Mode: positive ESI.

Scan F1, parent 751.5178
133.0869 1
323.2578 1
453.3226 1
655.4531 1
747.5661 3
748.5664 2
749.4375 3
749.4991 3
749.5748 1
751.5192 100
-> Ion formula probably C37H76NaO13+. Another ion of the same compound would help confirm this. Retention time: 6.4 min.

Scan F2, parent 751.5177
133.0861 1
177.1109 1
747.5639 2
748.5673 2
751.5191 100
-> The ion is C37H76NaO13+. Another ion of the same compound would help confirm this. Retention time: 6.6 min.

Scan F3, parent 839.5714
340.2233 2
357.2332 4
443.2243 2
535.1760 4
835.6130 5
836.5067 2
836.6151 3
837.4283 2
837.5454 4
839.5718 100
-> Ion formula probably C41H84NaO15+. Another ion of the same compound would help confirm this. Retention time: 6.3 min.

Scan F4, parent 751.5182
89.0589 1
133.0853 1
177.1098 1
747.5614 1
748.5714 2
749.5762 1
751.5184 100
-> The ion is C37H76NaO13+. Another ion of the same compound would help confirm this. Retention time: 6.6 min.

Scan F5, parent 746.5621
89.0581 9
133.0854 16 C6H13O3+
142.9473 8
175.0989 4 C11H13NO+•
177.1124 11 C8H17O4+
221.1402 4
443.2193 5
729.5383 10 C37H77O13+
730.5381 6
746.5640 100 precursor
-> Ion formula probably C37H80NO13+. Retention time: 6.4 min.

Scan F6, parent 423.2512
134.9841 14 C3H4O4P+
152.9949 34 C3H6O5P+
162.9789 23 C4H4O5P+
180.9901 100 C4H6O6P+
199.0010 19 C4H8O7P+
237.0531 24 C8H14O6P+
293.1151 19 C12H22O6P+
311.1262 15 C12H24O7P+
367.1871 17 C16H32O7P+
423.2507 23 precursor
-> Likely dibutyl 2-dibutoxyphosphorylbutanedioate, CCCCOC(=O)CC(C(=O)OCCCC)P(=O)(OCCCC)OCCCC (C20H39O7P, [M+H]+). Retention time: 6.6 min.
Ranked candidates for C20H39O7P [M+H]+: dibutyl 2-dibutoxyphosphorylbutanedioate, CCCCOC(=O)CC(C(=O)OCCCC)P(=O)(OCCCC)OCCCC: 76%; not listed: 24%

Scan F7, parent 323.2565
97.1015 2 C7H13+
111.1173 2 C8H15+
125.0969 1 C8H13O+
139.1131 2
153.1258 2 C8H18NaO+
247.2398 3
265.2522 7 C18H33O+
283.2638 16 C18H35O2+
321.2342 1
323.2560 100 precursor
-> Ion formula probably C18H36NaO3+. Retention time: 6.4 min.

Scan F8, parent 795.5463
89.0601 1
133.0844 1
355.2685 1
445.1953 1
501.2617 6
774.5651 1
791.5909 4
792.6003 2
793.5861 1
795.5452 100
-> Ion formula probably C39H80NaO14+. Another ion of the same compound would help confirm this. Retention time: 6.6 min.

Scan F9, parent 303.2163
84.0882 4
89.0237 69 C3H5O3+
99.0067 4
145.0851 100 C7H13O3+
146.0907 6
172.0929 4
201.1473 14
247.1732 4
247.2513 5
283.2611 5
-> C16H31O5+; most likely C16H30O5 as [M+H]+. No structure assigned. This scan alone may not settle the call. Retention time: 6.6 min.
Ranked candidates for C16H30O5 [M+H]+: dibutyl 2-butoxybutanedioate, CCCCOC(=O)CC(OCCCC)C(=O)OCCCC: 45%; bis(2-methylpropyl) 2-(2-methylpropoxy)butanedioate, CC(C)COC(=O)CC(OCC(C)C)C(=O)OCC(C)C: 13%; not listed: 42%

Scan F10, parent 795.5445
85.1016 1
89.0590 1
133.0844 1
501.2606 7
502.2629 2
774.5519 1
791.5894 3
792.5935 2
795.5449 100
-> Ion formula probably C39H80NaO14+. Another ion of the same compound would help confirm this. Retention time: 6.6 min.

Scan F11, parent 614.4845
85.1010 3 C6H13+
89.0595 11 C4H9O2+
133.0868 12 C6H13O3+
177.1110 6
271.2654 2
415.2570 4
597.4556 24 C31H65O10+
598.4623 9
599.4612 4
614.4839 100 precursor
-> Ion formula probably C31H68NO10+. Another ion of the same compound would help confirm this. Retention time: 6.7 min.

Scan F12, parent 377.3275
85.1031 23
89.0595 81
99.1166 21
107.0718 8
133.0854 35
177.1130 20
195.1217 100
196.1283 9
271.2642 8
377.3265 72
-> Low-mass fragments fit 99.1166 C7H15+, 89.0595 C4H9O2+. Possible markers: 89.0595 (polyethylene glycol unit). Retention time: 6.7 min.

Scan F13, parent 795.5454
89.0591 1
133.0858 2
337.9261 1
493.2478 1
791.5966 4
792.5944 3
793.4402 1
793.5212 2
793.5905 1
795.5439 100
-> Ion formula probably C39H80NaO14+. Another ion of the same compound would help confirm this. Retention time: 6.4 min.

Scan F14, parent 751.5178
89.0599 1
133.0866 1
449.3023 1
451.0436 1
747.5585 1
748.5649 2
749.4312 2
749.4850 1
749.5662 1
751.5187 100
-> Ion formula probably C37H76NaO13+. Another ion of the same compound would help confirm this. Retention time: 6.4 min.

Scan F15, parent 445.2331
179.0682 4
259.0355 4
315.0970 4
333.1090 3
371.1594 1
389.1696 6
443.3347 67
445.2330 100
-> Ion formula probably C20H39NaO7P+. Retention time: 6.6 min.

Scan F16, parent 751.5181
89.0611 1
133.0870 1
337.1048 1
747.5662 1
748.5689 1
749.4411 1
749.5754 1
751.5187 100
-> Ion formula probably C37H76NaO13+. Another ion of the same compound would help confirm this. Retention time: 6.5 min.

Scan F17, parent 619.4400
319.1813 1
319.2250 8
320.2277 1
321.2397 6
322.2477 1
323.2552 20 C18H36NaO3+
324.2587 2
616.4926 1
617.4177 4
619.4398 100 precursor
-> Ion formula probably C31H64NaO10+. Another ion of the same compound would help confirm this. Retention time: 6.4 min.

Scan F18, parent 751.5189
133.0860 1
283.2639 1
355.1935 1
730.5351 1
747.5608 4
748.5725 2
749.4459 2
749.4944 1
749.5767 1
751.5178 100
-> Ion formula probably C37H76NaO13+. Another ion of the same compound would help confirm this. Retention time: 6.4 min.

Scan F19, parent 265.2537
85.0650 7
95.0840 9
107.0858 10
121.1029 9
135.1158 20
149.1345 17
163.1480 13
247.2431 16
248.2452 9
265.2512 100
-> Neutral losses: H2O to 247.2431. Low-mass fragments fit 163.1480 C12H19+, 107.0858 C8H11+, 85.0650 C5H9O+. Retention time: 6.3 min.

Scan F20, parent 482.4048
85.0994 6
89.0597 28
133.0867 28
177.1111 12
271.2612 6
283.1743 19 C12H27O7+
284.1798 5
465.3792 100 C25H53O7+
466.3809 25
482.4057 41 precursor
-> C25H56NO7+; most likely C25H52O7 as [M+NH4]+. No structure assigned. Class: Organooxygen compounds. Retention time: 6.7 min.
Ranked candidates for C25H52O7 [M+NH4]+: CCCCCCCCCCCCCOCCOCCOCCOCCOCCOCCO: 33%; CC(C)CCCCCCCCCCOCCOCCOCCOCCOCCOCCO: 15%; not listed: 52%

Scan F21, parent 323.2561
85.1012 1 C6H13+
121.1021 2 C9H13+
149.1323 1 C11H17+
167.1431 2 C11H19O+
213.1877 2
247.2431 4 C18H31+
265.2525 8 C18H33O+
283.2637 12 C18H35O2+
284.2697 2
323.2567 100 precursor
-> Ion formula probably C18H36NaO3+. Retention time: 6.4 min.

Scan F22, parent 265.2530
81.0705 8 C6H9+
83.0855 8 C6H11+
95.0859 11 C7H11+
97.1015 8 C7H13+
109.1007 7 C8H13+
121.1020 9 C9H13+
135.1174 10 C10H15+
149.1319 12 C11H17+
247.2418 36 C18H31+
265.2534 100 precursor
-> C18H33O+; most likely C18H34O2 as [M+H-H2O]+. No structure assigned. Retention time: 6.4 min.

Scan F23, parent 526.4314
85.1007 10 C6H13+
89.0589 26
133.0862 40
177.1140 13
315.2909 7
327.1986 20
509.4041 97 C27H57O8+
510.4084 29
511.4169 5
526.4325 100 precursor
-> Ion formula probably C27H60NO8+. Another ion of the same compound would help confirm this. Retention time: 6.7 min.

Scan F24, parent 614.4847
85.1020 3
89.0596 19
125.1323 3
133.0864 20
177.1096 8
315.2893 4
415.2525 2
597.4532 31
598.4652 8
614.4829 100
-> The ion is C31H68NO10+. Retention time: 6.5 min.

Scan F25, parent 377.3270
85.0996 21
89.0597 66
107.0699 6 C4H11O3+
113.1313 8
127.1488 15 C9H19+
133.0851 42
177.1126 8
195.1230 100 C8H19O5+
196.1304 7
377.3262 73 precursor
-> Ion formula probably C21H45O5+. Another ion of the same compound would help confirm this. Retention time: 6.7 min.

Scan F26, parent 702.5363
85.1012 3 C6H13+
89.0593 14 C4H9O2+
133.0855 19 C6H13O3+
177.1120 8 C8H17O4+
183.2088 3
221.1401 3
315.2924 2 C22H37N+•
685.5075 14 C35H73O12+
686.5164 5
702.5366 100 precursor
-> [M+NH4]+ of C35H72O12; a weak lead is CCCCCCCCCCCCCOCCOCCOCCOCCOCCOCCOCCOCCOCCOCCOCCO or something close to it. Retention time: 6.6 min.
Ranked candidates for C35H72O12 [M+NH4]+: CCCCCCCCCCCCCOCCOCCOCCOCCOCCOCCOCCOCCOCCOCCOCCO: 41%; CC(C)CCCCCCCCCCOCCOCCOCCOCCOCCOCCOCCOCCOCCOCCOCCO: 7%; not listed: 52%

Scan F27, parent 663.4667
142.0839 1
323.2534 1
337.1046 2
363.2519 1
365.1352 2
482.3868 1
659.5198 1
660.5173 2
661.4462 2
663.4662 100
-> Ion formula probably C33H68NaO11+. Another ion of the same compound would help confirm this. Retention time: 6.4 min.

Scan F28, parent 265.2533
83.0859 9 C6H11+
95.0860 12 C7H11+
97.1017 12 C7H13+
121.1017 8 C9H13+
123.1177 8 C9H15+
135.1164 10 C10H15+
149.1330 8 C11H17+
247.2436 39
248.2461 9
265.2534 100 precursor
-> The ion is C18H33O+. Retention time: 6.4 min.

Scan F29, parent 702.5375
85.1019 5 C6H13+
89.0598 10 C4H9O2+
133.0865 19 C6H13O3+
177.1118 8 C8H17O4+
265.2559 4
283.2646 13 C18H35O2+
365.1390 5
685.5061 12
686.5134 5
702.5386 100 precursor
-> Ion formula probably C35H76NO12+. Class: Organooxygen compounds. This scan alone may not settle the call. Retention time: 6.4 min.
Ranked candidates for C35H72O12 [M+NH4]+: CCCCCCCCCCCCCOCCOCCOCCOCCOCCOCCOCCOCCOCCOCCOCCO: 14%; not listed: 86%

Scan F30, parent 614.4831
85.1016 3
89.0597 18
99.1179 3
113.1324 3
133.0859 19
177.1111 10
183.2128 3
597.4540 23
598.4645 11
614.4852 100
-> Ion formula probably C31H68NO10+. This scan alone may not settle the call. Retention time: 6.5 min.

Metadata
Organism or sample type: Homo sapiens
Acquired on: maXis
Material: feces
Data set: Danone fermentation study
MassIVE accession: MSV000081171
